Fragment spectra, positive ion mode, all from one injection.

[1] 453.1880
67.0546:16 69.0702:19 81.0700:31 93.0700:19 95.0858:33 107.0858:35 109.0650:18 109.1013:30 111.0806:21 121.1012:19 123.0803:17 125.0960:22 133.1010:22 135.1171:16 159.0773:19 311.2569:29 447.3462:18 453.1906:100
Ranked ion formulas (unconfirmed): C24H30NaO7+ (86% of fragment height); C21H29N2O9+ (86% of fragment height). By mass alone: 109.1013 C8H13+, 107.0858 C8H11+, 95.0858 C7H11+, 93.0700 C7H9+, 81.0700 C6H9+, 69.0702 C5H9+, 67.0546 C5H7+. Eluted at 278 s.

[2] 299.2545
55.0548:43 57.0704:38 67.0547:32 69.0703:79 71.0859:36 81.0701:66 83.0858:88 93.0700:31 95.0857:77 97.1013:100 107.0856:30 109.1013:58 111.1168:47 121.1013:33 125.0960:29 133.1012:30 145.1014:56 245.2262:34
By mass alone: 97.1013 C7H13+, 95.0857 C7H11+, 93.0700 C7H9+, 83.0858 C6H11+, 81.0701 C6H9+, 71.0859 C5H11+, 69.0703 C5H9+, 67.0547 C5H7+, 57.0704 C4H9+, 55.0548 C4H7+. Eluted at 279 s.

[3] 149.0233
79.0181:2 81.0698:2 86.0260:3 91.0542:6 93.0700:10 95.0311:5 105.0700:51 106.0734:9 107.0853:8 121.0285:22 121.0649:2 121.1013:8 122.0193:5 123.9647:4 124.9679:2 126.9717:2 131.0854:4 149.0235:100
Composition C8H5O3+; not identified further. Eluted at 284 s.

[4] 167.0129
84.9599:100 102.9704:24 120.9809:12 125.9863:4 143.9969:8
Reads as calcium adduct ion (CaC5H7N2O2+). Estimated probability 0.89. Eluted at 279 s.

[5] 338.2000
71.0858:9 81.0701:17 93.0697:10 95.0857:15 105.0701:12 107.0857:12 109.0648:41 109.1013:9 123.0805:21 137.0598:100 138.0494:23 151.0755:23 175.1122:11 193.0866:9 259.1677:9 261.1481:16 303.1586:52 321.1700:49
By mass alone: 109.1013 C8H13+, 107.0857 C8H11+, 105.0701 C8H9+, 95.0857 C7H11+, 93.0697 C7H9+, 81.0701 C6H9+, 71.0858 C5H11+. Eluted at 282 s.

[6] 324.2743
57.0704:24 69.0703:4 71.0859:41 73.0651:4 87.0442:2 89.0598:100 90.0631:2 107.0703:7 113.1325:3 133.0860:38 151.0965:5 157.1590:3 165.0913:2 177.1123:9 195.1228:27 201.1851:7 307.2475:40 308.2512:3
Tentatively CCCCCCCCOCCOCCOCCOCCO (C16H34O5, [M+NH4]+). Estimated probability 0.64. Eluted at 285 s.
Structure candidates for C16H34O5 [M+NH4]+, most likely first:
CCCCCCCCOCCOCCOCCOCCO, p=64%
not listed, p=36%
Peak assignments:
57.0704: C4H9+
69.0703: C5H9+
71.0859: C5H11+
73.0651: C4H9O+
89.0598: C4H9O2+
107.0703: C4H11O3+
151.0965: C6H15O4+
177.1123: C8H17O4+
195.1228: C8H19O5+
307.2475: C16H35O5+ (NH3 lost)

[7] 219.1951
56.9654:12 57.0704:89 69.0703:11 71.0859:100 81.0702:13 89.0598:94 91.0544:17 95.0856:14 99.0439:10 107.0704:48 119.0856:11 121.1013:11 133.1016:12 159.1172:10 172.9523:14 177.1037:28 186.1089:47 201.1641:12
Ion C12H27O3+, likely [M+H]+ of C12H26O3; structure open. Estimated probability 0.84. Eluted at 283 s.
Structure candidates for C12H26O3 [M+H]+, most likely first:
2-(2-octoxyethoxy)ethanol, CCCCCCCCOCCOCCO, p=10%
not listed, p=90%
Peak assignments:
57.0704: C4H9+
69.0703: C5H9+
71.0859: C5H11+
81.0702: C6H9+
95.0856: C7H11+
107.0704: C4H11O3+

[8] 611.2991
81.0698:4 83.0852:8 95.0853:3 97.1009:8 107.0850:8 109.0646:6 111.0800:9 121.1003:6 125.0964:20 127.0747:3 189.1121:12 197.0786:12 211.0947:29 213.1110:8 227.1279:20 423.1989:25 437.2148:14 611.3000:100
Ion formula probably C29H48NaO12+. Eluted at 284 s.
Peak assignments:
81.0698: C6H9+
83.0852: C6H11+
95.0853: C7H11+
97.1009: C7H13+
107.0850: C8H11+
109.0646: C7H9O+
111.0800: C7H11O+
127.0747: C7H11O2+
189.1121: C9H17O4+
197.0786: C8H14NaO4+
211.0947: C9H16NaO4+
227.1279: C12H19O4+
423.1989: C20H32NaO8+
611.3000: C29H48NaO12+ (precursor)

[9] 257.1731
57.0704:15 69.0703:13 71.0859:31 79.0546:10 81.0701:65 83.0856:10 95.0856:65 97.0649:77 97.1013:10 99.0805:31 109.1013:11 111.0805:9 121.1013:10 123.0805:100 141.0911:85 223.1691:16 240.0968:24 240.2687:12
Ion C14H25O4+, likely [M+H]+ of C14H24O4; structure open. Estimated probability 0.81. Eluted at 283 s.
Peak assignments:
57.0704: C4H9+
69.0703: C5H9+
71.0859: C5H11+
79.0546: C6H7+
81.0701: C6H9+
83.0856: C6H11+
95.0856: C7H11+
97.0649: C6H9O+
97.1013: C7H13+
99.0805: C6H11O+
109.1013: C8H13+
111.0805: C7H11O+
141.0911: C8H13O2+

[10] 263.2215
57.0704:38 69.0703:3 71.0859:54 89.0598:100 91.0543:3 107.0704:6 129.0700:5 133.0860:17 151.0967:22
Likely 2-[2-(2-octoxyethoxy)ethoxy]ethanol, CCCCCCCCOCCOCCOCCO (C14H30O4, [M+H]+). Estimated probability 0.71. Eluted at 284 s.
Structure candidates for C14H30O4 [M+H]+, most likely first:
2-[2-(2-octoxyethoxy)ethoxy]ethanol, CCCCCCCCOCCOCCOCCO, p=71%
2-[2-[2-(2-ethylhexoxy)ethoxy]ethoxy]ethanol, CCCCC(CC)COCCOCCOCCO, p=4%
not listed, p=25%
Peak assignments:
57.0704: C4H9+
71.0859: C5H11+
107.0704: C4H11O3+
151.0967: C6H15O4+

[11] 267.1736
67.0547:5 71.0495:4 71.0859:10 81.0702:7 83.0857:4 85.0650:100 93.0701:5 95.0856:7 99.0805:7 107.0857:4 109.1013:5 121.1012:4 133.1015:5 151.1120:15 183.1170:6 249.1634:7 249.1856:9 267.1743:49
Ion formula probably C19H23O+. Estimated probability 0.75. Eluted at 281 s.
Peak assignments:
67.0547: C5H7+
71.0495: C4H7O+
71.0859: C5H11+
81.0702: C6H9+
83.0857: C6H11+
85.0650: C5H9O+
93.0701: C7H9+
95.0856: C7H11+
99.0805: C6H11O+
107.0857: C8H11+
109.1013: C8H13+
151.1120: C10H15O+
183.1170: C14H15+ (C5H8O lost)
249.1634: C19H21+ (H2O lost)
267.1743: C19H23O+ (precursor)

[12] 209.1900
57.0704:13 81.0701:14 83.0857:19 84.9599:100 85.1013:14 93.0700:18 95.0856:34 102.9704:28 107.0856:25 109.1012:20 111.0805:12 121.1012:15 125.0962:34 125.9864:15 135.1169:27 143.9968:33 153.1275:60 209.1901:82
Composition C14H25O+; not identified further. Estimated probability 0.97. Eluted at 281 s.
Structure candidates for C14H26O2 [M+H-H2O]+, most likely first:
2,4,7,9-Tetramethyl-5-decyne-4,7-diol, CC(C)CC(C)(O)C#CC(C)(O)CC(C)C, p=30%
not listed, p=70%
Peak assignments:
57.0704: C4H9+
81.0701: C6H9+
83.0857: C6H11+
85.1013: C6H13+
93.0700: C7H9+
95.0856: C7H11+
107.0856: C8H11+
109.1012: C8H13+
111.0805: C7H11O+ (C7H14 lost)
153.1275: C10H17O+ (C4H8 lost)
209.1901: C14H25O+ (precursor)

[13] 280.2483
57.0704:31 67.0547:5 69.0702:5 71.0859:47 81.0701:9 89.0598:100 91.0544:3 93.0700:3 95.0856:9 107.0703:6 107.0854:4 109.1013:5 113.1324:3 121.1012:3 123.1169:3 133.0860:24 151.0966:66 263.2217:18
Tentatively 2-[2-(2-octoxyethoxy)ethoxy]ethanol, CCCCCCCCOCCOCCOCCO (C14H30O4, [M+NH4]+). Class: Organooxygen compounds. Estimated probability 0.58. Eluted at 282 s.
Structure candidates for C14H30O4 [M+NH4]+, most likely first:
2-[2-(2-octoxyethoxy)ethoxy]ethanol, CCCCCCCCOCCOCCOCCO, p=58%
2-[2-[2-(2-ethylhexoxy)ethoxy]ethoxy]ethanol, CCCCC(CC)COCCOCCOCCO, p=4%
not listed, p=38%
Peak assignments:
57.0704: C4H9+
67.0547: C5H7+
69.0702: C5H9+
71.0859: C5H11+
81.0701: C6H9+
95.0856: C7H11+
107.0703: C4H11O3+
109.1013: C8H13+
151.0966: C6H15O4+
263.2217: C14H31O4+ (NH3 lost)

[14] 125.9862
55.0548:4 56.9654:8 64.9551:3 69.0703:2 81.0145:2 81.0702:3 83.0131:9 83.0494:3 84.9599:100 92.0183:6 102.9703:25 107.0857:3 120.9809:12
Reads as calcium adduct ion (CaC3H4NO2+). Estimated probability 0.65. Eluted at 280 s.

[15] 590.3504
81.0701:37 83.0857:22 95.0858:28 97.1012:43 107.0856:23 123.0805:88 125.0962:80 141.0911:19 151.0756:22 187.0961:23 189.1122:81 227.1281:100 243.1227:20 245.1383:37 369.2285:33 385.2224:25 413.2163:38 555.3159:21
Ion formula probably C29H52NO11+. Estimated probability 0.67. Eluted at 281 s.
Peak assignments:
81.0701: C6H9+
83.0857: C6H11+
95.0858: C7H11+
97.1012: C7H13+
107.0856: C8H11+
141.0911: C8H13O2+
151.0756: C9H11O2+
187.0961: C9H15O4+
189.1122: C9H17O4+
227.1281: C12H19O4+
243.1227: C12H19O5+
245.1383: C12H21O5+
369.2285: C20H33O6+
385.2224: C20H33O7+
413.2163: C21H33O8+
555.3159: C29H47O10+ (H2O + NH3 lost)

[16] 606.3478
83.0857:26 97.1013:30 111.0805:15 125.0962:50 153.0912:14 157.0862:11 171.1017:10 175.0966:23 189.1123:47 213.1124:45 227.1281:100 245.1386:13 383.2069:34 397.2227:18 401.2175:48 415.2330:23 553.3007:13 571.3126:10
Ion formula probably C29H52NO12+. Eluted at 283 s.
Peak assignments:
83.0857: C6H11+
97.1013: C7H13+
111.0805: C7H11O+
153.0912: C9H13O2+
157.0862: C8H13O3+
171.1017: C9H15O3+
175.0966: C8H15O4+
189.1123: C9H17O4+
213.1124: C11H17O4+
227.1281: C12H19O4+
245.1386: C12H21O5+
383.2069: C20H31O7+
397.2227: C21H33O7+
401.2175: C20H33O8+
415.2330: C21H35O8+
553.3007: C29H45O10+ (2 H2O + NH3 lost)
571.3126: C29H47O11+ (H2O + NH3 lost)

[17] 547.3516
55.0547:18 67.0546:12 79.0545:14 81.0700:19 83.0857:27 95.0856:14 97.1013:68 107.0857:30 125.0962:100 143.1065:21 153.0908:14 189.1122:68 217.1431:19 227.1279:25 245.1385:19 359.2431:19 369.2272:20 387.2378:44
Ranked ion formulas (unconfirmed): C27H52N2O7P+ (100% of fragment height). By mass alone: 107.0857 C8H11+, 97.1013 C7H13+, 95.0856 C7H11+, 83.0857 C6H11+, 81.0700 C6H9+, 79.0545 C6H7+, 67.0546 C5H7+, 55.0547 C4H7+. Eluted at 281 s.

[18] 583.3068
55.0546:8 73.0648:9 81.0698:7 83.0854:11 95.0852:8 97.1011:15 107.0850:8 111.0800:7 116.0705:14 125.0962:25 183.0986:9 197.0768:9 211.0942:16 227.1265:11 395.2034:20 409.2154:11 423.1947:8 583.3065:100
Ion formula probably C28H48NaO11+. Estimated probability 0.57. Eluted at 277 s.
Peak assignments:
55.0546: C4H7+
73.0648: C4H9O+
81.0698: C6H9+
83.0854: C6H11+
95.0852: C7H11+
97.1011: C7H13+
107.0850: C8H11+
111.0800: C7H11O+
183.0986: C8H16NaO3+
211.0942: C9H16NaO4+
227.1265: C10H20NaO4+
395.2034: C19H32NaO7+
583.3065: C28H48NaO11+ (precursor)

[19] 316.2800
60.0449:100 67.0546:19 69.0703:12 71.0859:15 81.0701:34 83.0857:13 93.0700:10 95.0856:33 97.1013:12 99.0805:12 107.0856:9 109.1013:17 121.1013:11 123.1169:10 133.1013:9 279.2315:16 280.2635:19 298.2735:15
By mass alone: 109.1013 C8H13+, 107.0856 C8H11+, 97.1013 C7H13+, 95.0856 C7H11+, 93.0700 C7H9+, 83.0857 C6H11+, 81.0701 C6H9+, 71.0859 C5H11+, 69.0703 C5H9+, 67.0546 C5H7+, 60.0449 C2H6NO+. Eluted at 284 s.

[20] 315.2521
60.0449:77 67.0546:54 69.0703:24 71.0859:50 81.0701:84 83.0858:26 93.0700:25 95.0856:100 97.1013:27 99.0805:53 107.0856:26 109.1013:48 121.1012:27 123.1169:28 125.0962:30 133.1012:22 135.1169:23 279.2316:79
Tentatively the lipid FA 18:1;O2 (C18H34O4, [M+H]+). Estimated probability 0.58. Eluted at 285 s.
Peak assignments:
67.0546: C5H7+
69.0703: C5H9+
71.0859: C5H11+
81.0701: C6H9+
83.0858: C6H11+
93.0700: C7H9+
95.0856: C7H11+
97.1013: C7H13+
99.0805: C6H11O+
107.0856: C8H11+
109.1013: C8H13+
123.1169: C9H15+
279.2316: C18H31O2+ (2 H2O lost)

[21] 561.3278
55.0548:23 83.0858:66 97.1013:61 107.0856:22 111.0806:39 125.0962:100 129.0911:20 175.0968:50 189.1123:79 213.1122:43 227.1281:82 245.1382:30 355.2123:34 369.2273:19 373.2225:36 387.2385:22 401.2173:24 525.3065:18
Ion formula probably C28H49O11+. Eluted at 277 s.
Peak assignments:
55.0548: C4H7+
83.0858: C6H11+
97.1013: C7H13+
107.0856: C8H11+
111.0806: C7H11O+
129.0911: C7H13O2+
175.0968: C8H15O4+
189.1123: C9H17O4+
213.1122: C11H17O4+
227.1281: C12H19O4+
245.1382: C12H21O5+
355.2123: C19H31O6+
369.2273: C20H33O6+
373.2225: C19H33O7+
387.2385: C20H35O7+
401.2173: C20H33O8+
525.3065: C28H45O9+ (2 H2O lost)

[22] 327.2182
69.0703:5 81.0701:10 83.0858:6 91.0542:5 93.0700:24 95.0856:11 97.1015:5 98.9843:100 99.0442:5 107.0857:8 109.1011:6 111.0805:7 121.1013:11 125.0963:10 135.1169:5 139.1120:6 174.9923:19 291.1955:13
Ion formula probably C18H31O5+. This scan alone may not settle the call. Some main peaks are unassigned, so the spectrum may be mixed. Eluted at 278 s.

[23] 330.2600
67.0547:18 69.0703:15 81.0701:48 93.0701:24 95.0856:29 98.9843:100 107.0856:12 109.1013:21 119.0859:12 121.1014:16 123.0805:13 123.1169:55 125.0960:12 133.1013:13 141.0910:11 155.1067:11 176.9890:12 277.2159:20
By mass alone: 123.1169 C9H15+, 119.0859 C9H11+, 109.1013 C8H13+, 107.0856 C8H11+, 95.0856 C7H11+, 93.0701 C7H9+, 81.0701 C6H9+, 69.0703 C5H9+, 67.0547 C5H7+. Eluted at 278 s.

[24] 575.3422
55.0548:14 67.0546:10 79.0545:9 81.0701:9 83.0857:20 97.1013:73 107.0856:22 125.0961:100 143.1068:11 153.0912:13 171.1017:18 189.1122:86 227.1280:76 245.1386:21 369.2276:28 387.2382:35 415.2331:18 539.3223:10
Ion formula probably C29H51O11+. Eluted at 286 s.
Peak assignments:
55.0548: C4H7+
67.0546: C5H7+
79.0545: C6H7+
81.0701: C6H9+
83.0857: C6H11+
97.1013: C7H13+
107.0856: C8H11+
143.1068: C8H15O2+
153.0912: C9H13O2+
171.1017: C9H15O3+
189.1122: C9H17O4+
227.1280: C12H19O4+
245.1386: C12H21O5+
369.2276: C20H33O6+
387.2382: C20H35O7+
415.2331: C21H35O8+
539.3223: C29H47O9+ (2 H2O lost)

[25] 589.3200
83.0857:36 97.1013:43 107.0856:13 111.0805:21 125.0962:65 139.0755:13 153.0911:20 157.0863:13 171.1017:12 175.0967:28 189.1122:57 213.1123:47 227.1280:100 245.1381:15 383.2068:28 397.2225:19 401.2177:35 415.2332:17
Ion formula probably C29H49O12+. Eluted at 283 s.
Peak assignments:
83.0857: C6H11+
97.1013: C7H13+
107.0856: C8H11+
111.0805: C7H11O+
139.0755: C8H11O2+
153.0911: C9H13O2+
157.0863: C8H13O3+
171.1017: C9H15O3+
175.0967: C8H15O4+
189.1122: C9H17O4+
213.1123: C11H17O4+
227.1280: C12H19O4+
245.1381: C12H21O5+
383.2068: C20H31O7+
397.2225: C21H33O7+
401.2177: C20H33O8+
415.2332: C21H35O8+

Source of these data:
Organism: Homo sapiens
Instrument: Q Exactive
Preparation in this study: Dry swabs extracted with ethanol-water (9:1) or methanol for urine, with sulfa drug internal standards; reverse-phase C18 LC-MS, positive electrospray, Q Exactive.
Clinical group: healthy
Extract: ethanol-water (9:1)
Material: vagina
Method: C18 positive ESI, Q Exactive
Data set: Amerindians UrbanizationGradient
